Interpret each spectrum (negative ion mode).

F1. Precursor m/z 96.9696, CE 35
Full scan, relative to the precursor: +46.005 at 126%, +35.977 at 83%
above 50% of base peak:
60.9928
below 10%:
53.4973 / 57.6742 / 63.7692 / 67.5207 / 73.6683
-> Tentative composition CH2ClO3-. This scan alone may not settle the call. Estimated probability 0.88. Elutes at 21.5 min.
Ranked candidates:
  Carbonic acid, O=C(O)O as [M+Cl]- 20%
  chloromethanetriol, OC(O)(O)Cl as [M-H]- 8%
  none of these 72%
Peak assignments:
  60.9928 = CHO3- loss of HCl

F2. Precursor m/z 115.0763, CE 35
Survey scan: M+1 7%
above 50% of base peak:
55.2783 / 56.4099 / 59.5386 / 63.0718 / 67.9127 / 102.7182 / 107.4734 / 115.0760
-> Tentative composition C6H11O2-. This scan alone may not settle the call. Some main peaks are unassigned, so the spectrum may be mixed. Elutes at 21.5 min.

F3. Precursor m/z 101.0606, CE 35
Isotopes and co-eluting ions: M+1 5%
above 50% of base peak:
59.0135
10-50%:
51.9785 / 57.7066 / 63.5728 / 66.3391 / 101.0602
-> Likely formula C5H10O2 ([M-H]-, ion C5H9O2-). This scan alone may not settle the call. Estimated probability 0.85. Elutes at 21.5 min.
Peak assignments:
  101.0602 = C5H9O2- (precursor)
  59.0135 = C2H3O2- loss of C3H6

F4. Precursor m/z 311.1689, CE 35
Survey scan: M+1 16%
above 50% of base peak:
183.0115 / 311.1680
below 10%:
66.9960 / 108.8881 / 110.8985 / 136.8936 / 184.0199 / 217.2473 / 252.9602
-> Tentative composition C17H27O3S-. Estimated probability 0.55. Elutes at 21.5 min.
Ranked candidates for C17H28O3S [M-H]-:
  4-undecan-3-ylbenzenesulfonic acid, CCCCCCCCC(CC)c1ccc(S(=O)(=O)O)cc1 16%
  C11-LAS, CCCCCCC(CCCC)c1ccc(S(=O)(=O)O)cc1 6%
  4-undecylbenzenesulfonic acid, CCCCCCCCCCCc1ccc(S(=O)(=O)O)cc1 5%
  4-undecan-2-ylbenzenesulfonic acid, CCCCCCCCCC(C)c1ccc(S(=O)(=O)O)cc1 3%
  none of these 70%
Peak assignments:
  311.1680 = C17H27O3S- (precursor)
  184.0199 = C8H8O3S-•
  183.0115 = C8H7O3S-

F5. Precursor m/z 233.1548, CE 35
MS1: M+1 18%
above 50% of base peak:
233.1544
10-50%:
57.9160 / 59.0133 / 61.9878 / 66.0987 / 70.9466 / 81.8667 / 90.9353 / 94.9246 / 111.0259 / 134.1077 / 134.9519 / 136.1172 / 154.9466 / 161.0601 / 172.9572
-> The ion is C15H21O2-. This scan alone may not settle the call. Some main peaks are unassigned, so the spectrum may be mixed. Elutes at 21.5 min.

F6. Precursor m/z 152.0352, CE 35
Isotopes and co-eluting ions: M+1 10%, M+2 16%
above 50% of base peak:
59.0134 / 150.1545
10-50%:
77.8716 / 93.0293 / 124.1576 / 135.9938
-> Tentative composition C7H6NO3-. Some main peaks are unassigned, so the spectrum may be mixed. Elutes at 21.5 min.

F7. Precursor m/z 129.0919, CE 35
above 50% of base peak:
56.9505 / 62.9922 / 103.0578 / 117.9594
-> Tentative composition C7H13O2-. This scan alone may not settle the call. Some main peaks are unassigned, so the spectrum may be mixed. The spectrum may be mixed. Elutes at 21.5 min.

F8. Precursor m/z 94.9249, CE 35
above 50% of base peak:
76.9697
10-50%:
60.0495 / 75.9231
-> Likely inorganic or metal-containing ion. This scan alone may not settle the call. Estimated probability 0.78. Elutes at 21.5 min.

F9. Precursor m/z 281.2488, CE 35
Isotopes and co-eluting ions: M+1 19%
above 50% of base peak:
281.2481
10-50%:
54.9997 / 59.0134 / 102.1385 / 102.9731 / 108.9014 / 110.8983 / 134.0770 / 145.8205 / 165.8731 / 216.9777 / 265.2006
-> Tentative composition C18H33O2-. This scan alone may not settle the call. Some main peaks are unassigned, so the spectrum may be mixed. Elutes at 21.5 min.

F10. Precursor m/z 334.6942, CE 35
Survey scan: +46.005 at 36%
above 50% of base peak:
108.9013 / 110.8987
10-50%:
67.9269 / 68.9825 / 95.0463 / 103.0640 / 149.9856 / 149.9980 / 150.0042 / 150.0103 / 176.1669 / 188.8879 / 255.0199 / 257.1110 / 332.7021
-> Likely inorganic or metal-containing ion. This scan alone may not settle the call. Estimated probability 0.78. Elutes at 21.5 min.

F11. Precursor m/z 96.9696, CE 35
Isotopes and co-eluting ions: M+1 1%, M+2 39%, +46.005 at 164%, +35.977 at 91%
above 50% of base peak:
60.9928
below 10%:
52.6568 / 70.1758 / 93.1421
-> Tentative composition CH2ClO3-. This scan alone may not settle the call. Estimated probability 0.88. Elutes at 21.6 min.
Ranked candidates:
  Carbonic acid, O=C(O)O as [M+Cl]- 20%
  chloromethanetriol, OC(O)(O)Cl as [M-H]- 5%
  none of these 75%
Peak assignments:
  60.9928 = CHO3- loss of HCl

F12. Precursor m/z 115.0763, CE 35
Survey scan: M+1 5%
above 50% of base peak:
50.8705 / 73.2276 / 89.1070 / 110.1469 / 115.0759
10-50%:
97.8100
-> Tentative composition C6H11O2-. This scan alone may not settle the call. Some main peaks are unassigned, so the spectrum may be mixed. Elutes at 21.6 min.

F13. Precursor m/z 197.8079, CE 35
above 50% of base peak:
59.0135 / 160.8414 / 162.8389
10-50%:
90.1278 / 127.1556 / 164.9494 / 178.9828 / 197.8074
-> Likely inorganic or metal-containing ion. Estimated probability 0.80. Elutes at 21.6 min.

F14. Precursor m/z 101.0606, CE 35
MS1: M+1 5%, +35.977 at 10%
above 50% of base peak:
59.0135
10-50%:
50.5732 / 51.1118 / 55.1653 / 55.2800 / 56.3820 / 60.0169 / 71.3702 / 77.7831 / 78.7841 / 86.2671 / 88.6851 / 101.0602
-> Tentative composition C5H9O2-. Some main peaks are unassigned, so the spectrum may be mixed. Elutes at 21.6 min.

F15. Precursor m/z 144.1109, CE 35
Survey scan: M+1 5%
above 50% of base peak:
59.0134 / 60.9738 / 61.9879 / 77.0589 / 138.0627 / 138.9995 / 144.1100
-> Tentative composition C8H15O2-. What was isolated is the M+1 isotope of that ion. Elutes at 21.6 min.

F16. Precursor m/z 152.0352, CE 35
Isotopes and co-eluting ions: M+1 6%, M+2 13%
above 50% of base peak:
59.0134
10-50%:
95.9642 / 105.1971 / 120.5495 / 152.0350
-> Likely formula C7H7NO3 ([M-H]-, ion C7H6NO3-). This scan alone may not settle the call. Estimated probability 0.89. Elutes at 21.6 min.
Ranked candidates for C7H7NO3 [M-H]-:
  4-nitro-m-cresol, Cc1cc(O)ccc1[N+](=O)[O-] 25%
  3-Nitrobenzyl alcohol, O=[N+]([O-])c1cccc(CO)c1 4%
  none of these 71%
Peak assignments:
  152.0350 = C7H6NO3- (precursor)
  59.0134 = C2H3O2- loss of C5H3NO

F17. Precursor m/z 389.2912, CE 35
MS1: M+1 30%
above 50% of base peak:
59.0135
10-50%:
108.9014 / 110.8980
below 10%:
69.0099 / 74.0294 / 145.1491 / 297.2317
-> Tentative composition C21H41O6-. This scan alone may not settle the call. Estimated probability 0.78. Elutes at 21.6 min.
Peak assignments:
  59.0135 = C2H3O2-

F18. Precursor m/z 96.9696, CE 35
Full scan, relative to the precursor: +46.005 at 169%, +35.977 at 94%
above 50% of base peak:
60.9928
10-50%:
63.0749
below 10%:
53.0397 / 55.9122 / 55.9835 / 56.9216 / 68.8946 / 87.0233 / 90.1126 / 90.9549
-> Tentative composition CH2ClO3-. This scan alone may not settle the call. Estimated probability 0.88. Elutes at 21.6 min.
Ranked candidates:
  Carbonic acid, O=C(O)O as [M+Cl]- 20%
  chloromethanetriol, OC(O)(O)Cl as [M-H]- 6%
  none of these 74%
Peak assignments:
  60.9928 = CHO3- loss of HCl

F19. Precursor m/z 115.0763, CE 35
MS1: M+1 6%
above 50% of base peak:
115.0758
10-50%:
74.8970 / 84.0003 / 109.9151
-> Tentative composition C6H11O2-. This scan alone may not settle the call. Some main peaks are unassigned, so the spectrum may be mixed. Elutes at 21.6 min.

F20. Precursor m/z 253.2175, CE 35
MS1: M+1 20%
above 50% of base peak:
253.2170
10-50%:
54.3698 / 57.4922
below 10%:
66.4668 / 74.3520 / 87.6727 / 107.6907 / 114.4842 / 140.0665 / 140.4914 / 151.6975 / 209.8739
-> Tentative composition C16H29O2-. This scan alone may not settle the call. Elutes at 21.6 min.

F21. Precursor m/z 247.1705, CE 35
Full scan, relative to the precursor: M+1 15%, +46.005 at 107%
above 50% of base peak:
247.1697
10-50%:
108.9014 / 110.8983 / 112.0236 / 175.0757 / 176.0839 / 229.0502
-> The ion is C16H23O2-. This scan alone may not settle the call. Elutes at 21.7 min.

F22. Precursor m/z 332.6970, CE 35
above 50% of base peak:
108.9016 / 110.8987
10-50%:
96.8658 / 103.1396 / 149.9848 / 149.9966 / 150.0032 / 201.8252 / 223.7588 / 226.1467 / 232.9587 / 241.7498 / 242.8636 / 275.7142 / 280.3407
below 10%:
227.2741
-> Likely inorganic or metal-containing ion. Estimated probability 0.80. Elutes at 21.7 min.

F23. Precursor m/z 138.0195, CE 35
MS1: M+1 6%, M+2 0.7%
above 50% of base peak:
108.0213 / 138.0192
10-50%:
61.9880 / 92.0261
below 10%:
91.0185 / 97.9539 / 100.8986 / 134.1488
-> The ion is C6H4NO3-. Elutes at 21.7 min.

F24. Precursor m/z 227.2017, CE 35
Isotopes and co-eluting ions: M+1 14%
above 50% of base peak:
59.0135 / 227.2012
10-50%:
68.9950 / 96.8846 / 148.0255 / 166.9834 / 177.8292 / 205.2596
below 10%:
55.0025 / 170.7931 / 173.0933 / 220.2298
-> The ion is C14H27O2-. This scan alone may not settle the call. Elutes at 21.7 min.

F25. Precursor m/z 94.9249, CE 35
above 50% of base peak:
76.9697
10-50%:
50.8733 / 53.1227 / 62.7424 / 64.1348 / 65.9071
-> Likely inorganic or metal-containing ion. Estimated probability 0.80. Elutes at 21.7 min.

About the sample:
Sample origin: Vibrio cholerae
Acquired on: Thermo Fusion Orbitrap
This injection: material: bacterial cells; method: hilic neg; strain: N16961 background; sample source: Bacterial origin; factor: mutanat
Data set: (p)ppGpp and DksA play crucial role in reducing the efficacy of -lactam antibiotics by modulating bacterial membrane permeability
